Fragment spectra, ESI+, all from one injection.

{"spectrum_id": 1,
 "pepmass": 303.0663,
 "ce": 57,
 "peaks": [[108.984, 92], [162.971, 66, "C6H5Cl2O+"], [172.955, 505, "C7H3Cl2O+"], [172.968, 266, "C6H3Cl2N2+"], [215.998, 999, "C9H8Cl2NO+ (loss of C4H9NO)"], [303.066, 692, "precursor"]]}
Result: [M+H]+ of C13H16Cl2N2O2; best candidate, uncertain: 3,4-dichloro-N-(2-morpholin-4-ylethyl)benzamide, O=C(NCCN1CCOCC1)c1ccc(Cl)c(Cl)c1. Observed at 0.6 min.
Possible structures for C13H16Cl2N2O2 [M+H]+ (probability): 3,4-dichloro-N-(2-morpholin-4-ylethyl)benzamide, O=C(NCCN1CCOCC1)c1ccc(Cl)c(Cl)c1: 0.63 | 3,5-dichloro-N-(2-morpholin-4-ylethyl)benzamide, O=C(NCCN1CCOCC1)c1cc(Cl)cc(Cl)c1: 0.14 | 2,4-dichloro-N-(2-morpholin-4-ylethyl)benzamide, O=C(NCCN1CCOCC1)c1ccc(Cl)cc1Cl: 0.03 | none of these: 0.20

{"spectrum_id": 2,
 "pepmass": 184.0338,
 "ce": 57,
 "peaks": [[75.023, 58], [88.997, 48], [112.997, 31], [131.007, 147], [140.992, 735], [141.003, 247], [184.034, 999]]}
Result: The ion is C9H9ClNO+. What was isolated is the M+2 isotope of that ion. Observed at 0.7 min.

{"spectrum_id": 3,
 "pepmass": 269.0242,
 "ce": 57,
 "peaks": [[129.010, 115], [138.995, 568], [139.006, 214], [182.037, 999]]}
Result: Tentative formulas, best first: C12H11Cl2N2O+ (score 0.77, explains 96%). If right, neutral C12H10Cl2N2O, [M+H]+. Assuming C12H11Cl2N2O+: fragment formulas: 182.037 C9H9ClNO+, 139.006 C6H4ClN2+, 138.995 C7H4ClO+, 129.010 C6H6ClO+. The spectrum may be mixed. Observed at 0.7 min.

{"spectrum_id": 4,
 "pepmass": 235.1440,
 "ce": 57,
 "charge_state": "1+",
 "peaks": [[53.039, 54, "C4H5+"], [95.050, 181, "C6H7O+"], [105.034, 520, "C7H5O+"], [107.049, 42, "C7H7O+"], [148.076, 999, "C9H10NO+ (loss of C4H9NO)"], [235.144, 444, "precursor"]]}
Result: [M+H]+ of C13H18N2O2; best candidate, uncertain: N-(2-morpholin-4-ylethyl)benzamide, O=C(NCCN1CCOCC1)c1ccccc1. Observed at 0.9 min.
Possible structures for C13H18N2O2 [M+H]+ (probability): N-(2-morpholin-4-ylethyl)benzamide, O=C(NCCN1CCOCC1)c1ccccc1: 0.67 | none of these: 0.33

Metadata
Mass spectrometer: Thermo Q Exactive HF hybrid Orbitrap
Sample metadata: treatment: Moclobemide; run type: medium control; dose: 20 µM; material: bacterial growth medium; medium: Brain Heart Infusion; sample source: bacterial growth media
Project: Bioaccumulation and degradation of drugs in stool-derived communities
